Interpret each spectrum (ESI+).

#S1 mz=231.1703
55.055  19 C4H7+ (loss of C7H16N2O3)
56.050  46 C3H6N+ (loss of C8H17NO3)
57.071  5 C4H9+ (loss of C7H14N2O3)
69.071  10 C5H9+ (loss of C6H14N2O3)
69.930  5
72.082  13 C4H10N+ (loss of C7H13NO3)
85.029  23 C4H5O2+ (loss of C7H18N2O)
86.097  54 C5H12N+ (loss of C6H11NO3)
97.131  4
100.076  66 C5H10NO+ (loss of C6H13NO2)
112.075  11 C6H10NO+ (loss of C5H13NO2)
132.102  17 C6H14NO2+ (loss of C5H9NO)
168.138  25 C10H18NO+ (loss of CH5NO2)
203.777  4
214.144  100 C11H20NO3+ (loss of NH3)
231.170  52 C11H23N2O3+ precursor
Annotation: [M+H]+ of C11H22N2O3; a weak lead is 2-(5-aminopentanoylamino)-4-methylpentanoic acid, CC(C)CC(NC(=O)CCCCN)C(=O)O or something close to it. Likely class: Carboxylic acids and derivatives. (p = 0.56). RT = 4.7 min.
Structure candidates for C11H22N2O3 [M+H]+, most likely first: 0.56 2-(5-aminopentanoylamino)-4-methylpentanoic acid, CC(C)CC(NC(=O)CCCCN)C(=O)O; 0.44 something else

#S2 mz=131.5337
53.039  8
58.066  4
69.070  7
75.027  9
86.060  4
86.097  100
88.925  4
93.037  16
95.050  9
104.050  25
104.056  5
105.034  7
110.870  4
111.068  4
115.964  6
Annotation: Not annotated. RT = 4.8 min

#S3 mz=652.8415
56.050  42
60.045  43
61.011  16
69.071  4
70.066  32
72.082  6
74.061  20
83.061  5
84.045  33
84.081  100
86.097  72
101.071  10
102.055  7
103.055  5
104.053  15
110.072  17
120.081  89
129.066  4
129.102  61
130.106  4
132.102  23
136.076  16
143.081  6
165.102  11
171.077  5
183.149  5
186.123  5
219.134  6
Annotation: Not annotated. RT = 4.9 min

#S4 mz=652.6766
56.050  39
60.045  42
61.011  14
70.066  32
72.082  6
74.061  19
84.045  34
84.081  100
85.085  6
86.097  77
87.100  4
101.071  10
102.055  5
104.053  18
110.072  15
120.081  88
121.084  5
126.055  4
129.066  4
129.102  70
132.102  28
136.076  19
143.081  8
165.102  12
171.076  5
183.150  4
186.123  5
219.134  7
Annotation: Ranked ion formulas (unconfirmed): C46H86N+ 0.52. RT = 4.9 min

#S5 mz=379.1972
55.055  16 C4H7+
70.030  3
72.081  100 C4H10N+
87.056  8 C3H7N2O+
91.055  4
120.081  10 C8H10N+
124.076  3
127.087  4
166.086  4 C9H12NO2+
169.097  8 C8H13N2O2+
175.087  6 C10H11N2O+
197.092  4 C9H13N2O3+ (loss of C9H14N2O2)
200.070  10 C12H10NO2+ (loss of C6H17N3O3)
214.118  30 C9H16N3O3+ (loss of C9H11NO2)
221.092  4
246.076  6
263.102  3
280.129  5 C13H18N3O4+ (loss of C5H9NO)
362.170  5
379.197  22 C18H27N4O5+ precursor
Annotation: [M+H]+ of C18H26N4O5; probably Val-Asn-Phe, CC(C)C(N)C(=O)NC(CC(N)=O)C(=O)NC(Cc1ccccc1)C(=O)O or a near isomer. Likely class: Polypeptides. (p = 0.78). RT = 4.8 min.
Structure candidates for C18H26N4O5 [M+H]+, most likely first: 0.78 Val-Asn-Phe, CC(C)C(N)C(=O)NC(CC(N)=O)C(=O)NC(Cc1ccccc1)C(=O)O; 0.22 something else

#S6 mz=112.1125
55.055  14 C4H7+ (loss of C3H7N)
56.050  48 C3H6N+ (loss of C4H8)
67.055  17 C5H7+ (loss of C2H7N)
68.050  10 C4H6N+ (loss of C3H8)
69.071  72 C5H9+ (loss of C2H5N)
70.066  18 C4H8N+ (loss of C3H6)
70.943  5
71.050  6
83.086  16 C6H11+ (loss of CH3N)
95.086  41 C7H11+ (loss of NH3)
96.045  8
112.112  100 C7H14N+ precursor
Annotation: Likely formula C7H13N ([M+H]+, ion C7H14N+). (p = 0.82). RT = 4.7 min

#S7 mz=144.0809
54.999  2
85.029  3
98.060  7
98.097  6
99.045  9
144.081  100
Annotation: Ion formula probably C10H10N+. May be an in-source fragment. RT = 4.9 min

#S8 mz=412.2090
60.082  18 C3H10N+
67.055  6 C5H7+
71.074  5
86.097  52 C5H12N+
98.985  3
104.107  4 C5H14NO+
109.101  4 C8H13+
125.000  24 C2H6O4P+
184.073  100 C5H15NO4P+
412.209  51 C17H35NO8P+ precursor
Annotation: Tentatively the lipid LPC 9:1;O (C17H34NO8P, [M+H]+). (p = 0.74). RT = 5.0 min

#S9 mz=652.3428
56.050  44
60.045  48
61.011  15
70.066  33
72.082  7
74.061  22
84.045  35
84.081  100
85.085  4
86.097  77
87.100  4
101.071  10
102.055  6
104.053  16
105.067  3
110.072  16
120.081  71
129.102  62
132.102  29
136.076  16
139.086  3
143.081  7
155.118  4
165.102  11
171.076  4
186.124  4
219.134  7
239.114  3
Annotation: No annotation. RT = 4.9 min

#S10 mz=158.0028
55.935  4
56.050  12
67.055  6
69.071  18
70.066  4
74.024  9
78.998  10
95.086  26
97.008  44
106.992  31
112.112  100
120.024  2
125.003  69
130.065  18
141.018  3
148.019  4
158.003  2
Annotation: No annotation. RT = 4.7 min

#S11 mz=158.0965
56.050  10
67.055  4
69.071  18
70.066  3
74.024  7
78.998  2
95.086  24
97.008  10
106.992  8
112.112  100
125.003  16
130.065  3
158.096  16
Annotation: No confident match or formula. RT = 4.7 min

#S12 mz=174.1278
55.055  7 C4H7+ (loss of C8H9N)
56.050  3 C3H6N+ (loss of C9H10)
57.071  3 C4H9+ (loss of C8H7N)
67.064  2
69.071  5 C5H9+ (loss of C7H7N)
83.086  13 C6H11+ (loss of C6H5N)
86.097  5 C5H12N+ (loss of C7H4)
91.055  2 C7H7+ (loss of C5H9N)
104.054  2
111.081  8
118.065  12 C8H8N+ (loss of C4H8)
118.102  2
128.107  9
130.066  2 C9H8N+ (loss of C3H8)
132.081  23 C9H10N+ (loss of C3H6)
139.075  14
144.079  2
145.089  3 C10H11N+•
146.060  15
151.018  3
151.938  3
156.102  10
158.096  2
159.104  9 C11H13N+•
174.128  100 C12H16N+ precursor
Annotation: Likely formula C12H15N ([M+H]+, ion C12H16N+). (p = 0.85). RT = 4.8 min.
Structure candidates for C12H15N [M+H]+, most likely first: 0.34 2,2,4-Trimethyl-1,2-dihydroquinoline, CC1=CC(C)(C)Nc2ccccc21; 0.04 CC1Cc2cccc3c2N1C(C)C3; 0.62 something else

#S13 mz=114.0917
55.055  2 C4H7+ (loss of C2H5NO)
58.066  3 C3H8N+ (loss of C3H4O)
68.050  7 C4H6N+ (loss of C2H6O)
69.071  12 C5H9+ (loss of CH3NO)
72.081  2 C4H10N+ (loss of C2H2O)
72.938  12
79.055  8 C6H7+ (loss of H2O + NH3)
83.086  3
86.060  2 C4H8NO+ (loss of C2H4)
86.072  4
87.045  3
87.092  2
90.948  6
91.058  4
96.081  5 C6H10N+ (loss of H2O)
97.065  2 C6H9O+ (loss of NH3)
114.092  100 C6H12NO+ precursor
Annotation: Likely formula C6H11NO ([M+H]+, ion C6H12NO+). (p = 0.84). RT = 4.7 min.
Structure candidates for C6H11NO [M+H]+, most likely first: 0.45 Caprolactam, OC1=NCCCCC1; 0.55 something else

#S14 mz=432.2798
71.955  2
86.097  3
86.940  2
87.045  7 C4H7O2+
89.060  100 C4H9O2+
90.984  2
133.086  26 C6H13O3+
177.113  4 C8H17O4+
182.813  2
327.116  2
380.264  3
403.770  2
415.254  54 C18H39O10+ (loss of NH3)
432.280  54 C18H42NO10+ precursor
Annotation: Likely Nonaethylene glycol, OCCOCCOCCOCCOCCOCCOCCOCCOCCO (C18H38O10, [M+NH4]+). Likely class: Organooxygen compounds. (p = 0.86). RT = 4.9 min.
Structure candidates for C18H38O10 [M+NH4]+, most likely first: 0.86 Nonaethylene glycol, OCCOCCOCCOCCOCCOCCOCCOCCOCCO; 0.14 something else

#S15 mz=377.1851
53.039  4 C4H5+
56.050  100 C3H6N+
57.034  15 C3H5O+
61.011  49 C2H5S+
69.034  26 C4H5O+
69.071  7 C5H9+
70.029  5 C3H4NO+
81.034  6 C5H5O+
86.097  19 C5H12N+
87.056  7 C3H7N2O+
104.053  79 C4H10NS+
110.024  7 C5H4NO2+
141.102  5 C7H13N2O+
166.086  11 C9H12NO2+
172.087  27 C10H10N3+
187.108  6 C8H15N2O3+ (loss of C7H14N2O2S)
201.069  8
212.092  9 C10H14NO4+ (loss of C5H15N3OS)
216.077  11
229.064  7 C9H13N2O3S+ (loss of C6H16N2O2)
229.118  9 C10H17N2O4+ (loss of C5H12N2OS)
243.087  60
246.090  34
246.144  13
314.152  5
359.131  5
360.159  14 C15H26N3O5S+ (loss of NH3)
377.186  57 C15H29N4O5S+ precursor
Annotation: [M+H]+ of C15H28N4O5S; a weak lead is Met-Asn-Ile, CCC(C)C(NC(=O)C(CC(N)=O)NC(=O)C(N)CCSC)C(=O)O or something close to it. (p = 0.51). RT = 4.8 min.
Structure candidates for C15H28N4O5S [M+H]+, most likely first: 0.35 Met-Asn-Ile, CCC(C)C(NC(=O)C(CC(N)=O)NC(=O)C(N)CCSC)C(=O)O; 0.65 something else

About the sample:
Acquired on: Q Exactive
Preparation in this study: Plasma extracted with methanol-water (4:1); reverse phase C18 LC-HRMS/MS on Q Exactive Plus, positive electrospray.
Method: C18 positive, Q Exactive Plus
Run type: pooled QC
Study: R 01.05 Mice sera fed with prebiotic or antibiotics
